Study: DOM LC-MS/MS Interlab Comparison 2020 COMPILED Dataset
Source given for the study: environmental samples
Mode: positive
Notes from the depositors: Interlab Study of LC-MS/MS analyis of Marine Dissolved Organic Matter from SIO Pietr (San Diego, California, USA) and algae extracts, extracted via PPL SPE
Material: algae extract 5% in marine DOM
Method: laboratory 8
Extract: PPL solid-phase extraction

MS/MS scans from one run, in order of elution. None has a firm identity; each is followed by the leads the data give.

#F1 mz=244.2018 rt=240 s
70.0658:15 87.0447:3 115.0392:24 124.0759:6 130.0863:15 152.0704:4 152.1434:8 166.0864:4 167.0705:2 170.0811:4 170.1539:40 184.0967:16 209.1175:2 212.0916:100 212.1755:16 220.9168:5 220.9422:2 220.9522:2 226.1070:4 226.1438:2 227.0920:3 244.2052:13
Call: Mass differences fit CH4O to 212.1755. Fragments with one fitting formula: 152.1434 C10H18N+, 130.0863 C6H12NO2+, 70.0658 C4H8N+. Formula: undetermined. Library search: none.

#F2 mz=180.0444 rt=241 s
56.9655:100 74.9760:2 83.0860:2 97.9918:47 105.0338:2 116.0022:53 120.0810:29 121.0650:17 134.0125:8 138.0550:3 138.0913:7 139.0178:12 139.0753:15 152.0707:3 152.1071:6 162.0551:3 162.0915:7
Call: Reads as calcium adduct ion (CaC6H10N3O+).

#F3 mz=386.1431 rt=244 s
111.0444:9[C6H7O2+] 114.0917:100[C6H12NO+] 131.1182:7[C6H15N2O+] 227.1752:61[C12H23N2O2+] 291.1229:7 305.1023:9 305.1385:8 308.1136:8 323.1126:10[C16H24BrN2+ (loss of CH5NO2)] 326.1237:7[C15H25BrN3+ (loss of C2H4O2)] 333.0975:9[C17H22BrN2+ (loss of 2 H2O + NH3)] 333.1323:14 336.1083:11[C16H23BrN3+ (loss of CH6O2)] 350.1265:9 351.1075:18[C17H24BrN2O+ (loss of H2O + NH3)] 351.1436:23 354.1178:15[C16H25BrN3O+ (loss of CH4O)] 354.2393:20 368.1332:25[C17H27BrN3O+ (loss of H2O)] 369.1174:19[C17H26BrN2O2+ (loss of NH3)] 369.1563:15 386.1411:17[C17H29BrN3O2+ precursor]
Call: Tentative composition C17H29BrN3O2+.

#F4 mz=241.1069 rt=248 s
58.0659:31 93.0704:26[C7H9+] 101.0238:28[C4H5O3+] 107.0861:34[C8H11+] 121.0651:33[C8H9O+] 135.0806:36[C9H11O+] 139.0754:38[C8H11O2+] 149.0595:26[C9H9O2+ (loss of C3H8O3)] 153.0911:29[C9H13O2+ (loss of C3H4O3)] 163.0754:59[C10H11O2+ (loss of C2H6O3)] 167.0703:39[C9H11O3+ (loss of C3H6O2)] 177.0911:32[C11H13O2+ (loss of CH2O2 + H2O)] 181.0860:94[C10H13O3+ (loss of C2H4O2)] 195.1017:83[C11H15O3+ (loss of CH2O2)] 205.0860:29[C12H13O3+ (loss of 2 H2O)] 205.1225:32 209.0809:57[C11H13O4+ (loss of CH4O)] 219.7807:31 223.0965:73[C12H15O4+ (loss of H2O)] 223.1082:58 223.1327:76 241.1069:100[C12H17O5+ precursor]
Call: Likely formula C12H16O5 ([M+H]+, ion C12H17O5+).

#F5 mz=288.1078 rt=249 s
128.0820:7 137.1075:8 156.0652:7[C7H10NO3+] 165.0916:6[C10H13O2+] 166.0502:7[C8H8NO3+] 193.0861:8[C11H13O3+ (loss of CH5NO4)] 208.0607:100[C10H10NO4+ (loss of C2H8O3)] 219.1752:19 219.1887:25 221.0809:8 225.1118:6 226.0712:35[C10H12NO5+ (loss of C2H6O2)] 228.0658:7 228.1236:7 247.1445:7 253.1073:14 270.0190:8 270.0778:9 270.0974:45[C12H16NO6+ (loss of H2O)] 270.1340:9 271.1183:21 288.1044:37
Call: Tentative composition C12H18NO7+.

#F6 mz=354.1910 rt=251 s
80.0500:8[C5H6N+] 88.0399:20[C3H6NO2+] 95.0861:12[C7H11+] 140.0707:10[C7H10NO2+] 166.0864:7[C9H12NO2+] 202.1225:7[C13H16NO+] 203.1065:8[C13H15O2+] 230.1170:6 234.1491:9[C14H20NO2+] 262.1434:12[C15H20NO3+ (loss of C3H8O3)] 290.1009:6 294.0963:5 294.1699:38[C16H24NO4+ (loss of C2H4O2)] 304.1182:6 308.1120:5 322.0928:7 322.1286:12 336.1075:16 336.1437:19 336.2167:8 337.1265:6 354.1910:100[C18H28NO6+ precursor]
Call: Tentative composition C18H28NO6+.

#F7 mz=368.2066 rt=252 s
94.0657:4[C6H8N+] 95.0860:11[C7H11+] 102.0554:14[C4H8NO2+] 155.1068:4[C9H15O2+] 216.1383:3[C14H18NO+] 220.9090:3 248.1646:4[C15H22NO2+] 276.1599:3[C16H22NO3+ (loss of C3H8O3)] 290.1008:4 304.1191:3 308.1129:4 308.1855:66[C17H26NO4+ (loss of C2H4O2)] 318.0967:4 322.1276:6 333.1320:5 336.1065:9 336.1444:3 336.1808:3[C18H26NO5+ (loss of CH4O)] 350.1231:13 350.1591:7 351.1435:4 368.2069:100[C19H30NO6+ precursor]
Call: Likely formula C19H29NO6 ([M+H]+, ion C19H30NO6+).

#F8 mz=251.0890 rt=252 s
57.0343:5[C3H5O+] 59.0499:100[C3H7O+] 117.0913:23[C6H13O2+] 175.1329:4 251.0891:46[C11H16NaO5+ precursor]
Call: Tentative composition C11H16NaO5+. This ion alone may not settle the call.

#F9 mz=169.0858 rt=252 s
55.0186:35[C3H3O+] 67.0549:8[C5H7+] 79.0549:68[C6H7+ (loss of C3H6O3)] 81.0705:24[C6H9+ (loss of C3H4O3)] 91.0547:10[C7H7+ (loss of C2H6O3)] 95.0496:33[C6H7O+ (loss of C3H6O2)] 95.0860:27[C7H11+ (loss of C2H2O3)] 105.0703:24[C8H9+ (loss of CH2O2 + H2O)] 107.0495:22[C7H7O+ (loss of C2H6O2)] 107.0859:18[C8H11+ (loss of CH2O3)] 109.0288:13[C6H5O2+ (loss of C3H8O)] 109.0651:99[C7H9O+ (loss of C2H4O2)] 123.0806:75[C8H11O+ (loss of CH2O2)] 124.1123:100 127.0755:15[C7H11O2+ (loss of C2H2O)] 133.0649:24[C9H9O+ (loss of 2 H2O)] 137.0598:24[C8H9O2+ (loss of CH4O)] 141.0910:7[C8H13O2+ (loss of CO)] 151.0754:98[C9H11O2+ (loss of H2O)] 151.1117:12 152.1070:19 169.0860:42[C9H13O3+ precursor]
Call: Ion formula C9H13O3+; adduct and structure open.
Chance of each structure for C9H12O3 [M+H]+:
- 3-methyl-2-(3-oxobutyl)-2H-furan-5-one, CC(=O)CCC1OC(=O)C=C1C 0.09
- Epoxyoxophorone, CC1(C)CC(=O)C2OC2(C)C1=O 0.04
- 2-(3-oxobutyl)cyclopentane-1,3-dione, CC(=O)CCC1C(=O)CCC1=O 0.03
- CC(=O)CCC1=C(C)COC1=O (in silico) 0.03
- not listed 0.81

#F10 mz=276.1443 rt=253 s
99.0445:11[C5H7O2+] 111.0445:16[C6H7O2+] 163.0754:22[C10H11O2+] 167.0705:26[C9H11O3+] 181.0861:31[C10H13O3+ (loss of C2H9NO3)] 188.0704:11[C11H10NO2+ (loss of CH12O4)] 209.0810:30[C11H13O4+ (loss of CH9NO2)] 213.1125:12[C11H17O4+ (loss of CH5NO2)] 216.1019:16 216.9076:100 223.0965:87[C12H15O4+ (loss of 2 H2O + NH3)] 227.0908:15 230.0807:14 230.1273:11 235.0953:11 240.1386:13 241.1067:33[C12H17O5+ (loss of H2O + NH3)] 244.0967:19 258.0762:24 258.1124:22 259.1179:21[C12H19O6+ (loss of NH3)] 276.1427:30[C12H22NO6+ precursor]
Call: Tentative composition C12H22NO6+.

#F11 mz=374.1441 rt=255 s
205.0857:23[C12H13O3+] 215.1064:23[C14H15O2+] 235.0960:21 247.0961:24[C14H15O4+] 251.0921:22[C13H15O5+] 261.0758:22[C14H13O5+] 279.0857:27 293.1020:30[C15H17O6+ (loss of CH7NO3)] 293.1382:23 307.1176:25 311.1120:38 311.1488:27 314.1049:49 321.0969:39[C16H17O7+ (loss of 2 H2O + NH3)] 321.1337:42 324.1074:21[C15H18NO7+ (loss of CH6O2)] 325.0925:27[C15H17O8+ (loss of CH7NO)] 339.1078:100[C16H19O8+ (loss of H2O + NH3)] 339.1435:53 356.1165:35 357.1163:45 357.1535:21
Call: Tentative composition C16H24NO9+.

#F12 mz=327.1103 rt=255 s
189.0910:5[C12H13O2+] 203.1068:5[C13H15O2+] 213.1022:4[C13H13N2O+] 214.1101:6 217.0858:5[C13H13O3+] 220.9219:4 221.0810:5[C12H13O4+] 225.0425:18[C10H10ClN2O2+] 231.1016:5[C14H15O3+ (loss of CH5ClN2O)] 235.0964:5[C13H15O4+ (loss of C2H5ClN2)] 242.1050:14[C14H14N2O2+•] 249.0777:9 249.1120:5[C14H17O4+ (loss of CH3ClN2)] 263.0907:5 263.1275:5[C15H19O4+ (loss of HClN2)] 277.0738:100[C14H14ClN2O2+ (loss of CH6O2)] 281.1015:6 291.1222:6 295.0834:22 309.0994:50 309.1331:7 327.1096:83[C15H20ClN2O4+ precursor]
Call: Likely formula C15H19ClN2O4 ([M+H]+, ion C15H20ClN2O4+).

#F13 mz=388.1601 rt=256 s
102.0554:24 135.0802:20[C9H11O+] 196.0604:30[C9H10NO4+] 219.1015:21[C13H15O3+] 220.9236:67 220.9476:22 220.9573:21 233.0817:20 238.0713:40[C11H12NO5+] 256.0821:20[C11H14NO6+] 289.1072:21[C16H17O5+ (loss of CH9NO4)] 293.1019:36[C15H17O6+ (loss of C2H9NO3)] 307.1179:36[C16H19O6+ (loss of CH7NO3)] 321.0969:31[C16H17O7+ (loss of CH9NO2)] 325.1282:28[C16H21O7+ (loss of CH5NO2)] 328.1028:25[C14H18NO8+ (loss of C3H8O)] 335.1125:38[C17H19O7+ (loss of 2 H2O + NH3)] 335.1484:19 339.1074:29[C16H19O8+ (loss of CH7NO)] 353.1234:100[C17H21O8+ (loss of H2O + NH3)] 353.1596:21 371.1329:55
Call: Tentative composition C17H26NO9+.

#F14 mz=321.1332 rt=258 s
159.0807:39[C11H11O+] 173.0962:52[C12H13O+] 187.1115:48[C13H15O+] 201.0910:72[C13H13O2+] 215.1067:95[C14H15O2+] 218.9267:64 229.0857:57[C14H13O3+ (loss of C3H8O3)] 229.1223:58[C15H17O2+ (loss of C2H4O4)] 233.1168:57[C14H17O3+ (loss of C3H4O3)] 243.1013:60[C15H15O3+ (loss of C2H6O3)] 257.1167:80 257.1530:39 261.1096:62 261.1258:48 275.0907:48 275.1263:100 285.1107:39 289.0717:68 289.1199:84 303.1222:74 303.1362:43 303.1591:61
Call: Likely formula C17H20O6 ([M+H]+, ion C17H21O6+).

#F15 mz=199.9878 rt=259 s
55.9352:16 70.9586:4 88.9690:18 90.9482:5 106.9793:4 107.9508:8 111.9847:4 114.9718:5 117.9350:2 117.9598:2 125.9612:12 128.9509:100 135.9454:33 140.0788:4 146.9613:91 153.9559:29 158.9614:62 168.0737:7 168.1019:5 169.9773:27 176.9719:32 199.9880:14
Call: Reads as inorganic or metal-containing ion.

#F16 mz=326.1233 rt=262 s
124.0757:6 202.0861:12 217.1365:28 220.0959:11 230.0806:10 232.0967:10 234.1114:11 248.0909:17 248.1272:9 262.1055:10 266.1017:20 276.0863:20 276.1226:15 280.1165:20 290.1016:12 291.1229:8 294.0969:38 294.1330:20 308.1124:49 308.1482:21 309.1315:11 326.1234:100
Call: Likely formula C15H19NO7 ([M+H]+, ion C15H20NO7+).

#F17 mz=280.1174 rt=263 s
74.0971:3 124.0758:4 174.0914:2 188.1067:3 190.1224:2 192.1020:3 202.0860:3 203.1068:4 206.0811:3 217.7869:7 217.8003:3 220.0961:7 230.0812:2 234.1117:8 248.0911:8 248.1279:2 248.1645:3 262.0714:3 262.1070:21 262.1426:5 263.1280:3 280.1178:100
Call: Ion formula C14H18NO5+; adduct and structure open.

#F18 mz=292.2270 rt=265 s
58.0659:7[C3H8N+] 91.0548:24[C7H7+] 161.0962:2[C11H13O+] 169.0858:2 177.0909:2[C11H13O2+] 200.1645:16[C11H22NO2+ (loss of C7H8)] 204.1019:2 217.8620:2 217.8748:10 218.0809:2 218.1167:2 232.0962:6 232.1329:2 246.1121:5 251.0894:3 260.0906:4 260.1272:4 264.1227:2 274.1065:7 274.1424:4 274.1807:2 292.2269:100[C18H30NO2+ precursor]
Call: Likely formula C18H30NO2 ([M]+, ion C18H30NO2+).
Chance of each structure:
- C[N+](C)(CCCCCCCCC(=O)O)Cc1ccccc1 as [M]+ (in silico) 0.16
- 11-(benzylamino)undecanoic acid, O=C(O)CCCCCCCCCCNCc1ccccc1 as [M+H]+ 0.05
- not listed 0.79

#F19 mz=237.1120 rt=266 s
109.0652:13[C7H9O+] 111.0445:18[C6H7O2+] 131.0857:16[C10H11+] 135.0806:23[C9H11O+] 149.0596:14[C9H9O2+ (loss of C4H8O2)] 149.0960:28[C10H13O+ (loss of C3H4O3)] 159.0804:22[C11H11O+ (loss of C2H6O3)] 163.0755:22[C10H11O2+ (loss of C3H6O2)] 173.0962:19[C12H13O+ (loss of CH2O2 + H2O)] 177.0548:24[C10H9O3+ (loss of C3H8O)] 177.0735:15 177.0910:65[C11H13O2+ (loss of C2H4O2)] 191.0705:17[C11H11O3+ (loss of C2H6O)] 191.1067:49[C12H15O2+ (loss of CH2O2)] 192.1022:12 195.1016:29[C11H15O3+ (loss of C2H2O)] 205.0505:12 205.0862:16[C12H13O3+ (loss of CH4O)] 205.0974:23 216.0573:35 219.1019:52[C13H15O3+ (loss of H2O)] 237.1120:100[C13H17O4+ precursor]
Call: Ion formula C13H17O4+; adduct and structure open. This scan alone may not settle the call.

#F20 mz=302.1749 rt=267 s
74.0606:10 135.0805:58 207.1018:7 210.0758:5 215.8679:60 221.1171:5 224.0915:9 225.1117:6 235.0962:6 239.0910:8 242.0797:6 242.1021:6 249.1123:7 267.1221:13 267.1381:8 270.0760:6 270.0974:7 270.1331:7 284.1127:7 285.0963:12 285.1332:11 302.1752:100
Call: Likely formula C18H23NO3 ([M+H]+, ion C18H24NO3+).

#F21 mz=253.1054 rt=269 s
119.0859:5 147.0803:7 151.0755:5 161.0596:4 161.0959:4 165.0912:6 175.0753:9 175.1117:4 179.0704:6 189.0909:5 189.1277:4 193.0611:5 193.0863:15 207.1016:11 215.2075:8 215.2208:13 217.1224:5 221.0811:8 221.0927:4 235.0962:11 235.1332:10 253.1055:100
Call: Ion formula C11H18NaO5+; adduct and structure open. This ion alone may not settle the call.

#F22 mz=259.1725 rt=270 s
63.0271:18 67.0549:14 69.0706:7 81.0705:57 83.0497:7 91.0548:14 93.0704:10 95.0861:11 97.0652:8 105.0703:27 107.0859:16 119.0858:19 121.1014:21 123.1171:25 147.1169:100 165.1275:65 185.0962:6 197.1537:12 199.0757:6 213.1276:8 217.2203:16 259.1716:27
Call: Ranked ion formulas (unconfirmed): C14H27O2S+ (85% of fragment height). Under C14H27O2S+: peaks explained: 197.1537 C12H21O2+, 165.1275 C11H17O+, 147.1169 C11H15+, 123.1171 C9H15+, 121.1014 C9H13+, 119.0858 C9H11+, 107.0859 C8H11+, 105.0703 C8H9+, 97.0652 C6H9O+, 95.0861 C7H11+, 93.0704 C7H9+, 91.0548 C7H7+, 83.0497 C5H7O+, 81.0705 C6H9+, 69.0706 C5H9+, 67.0549 C5H7+, 63.0271 C2H7S+. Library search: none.
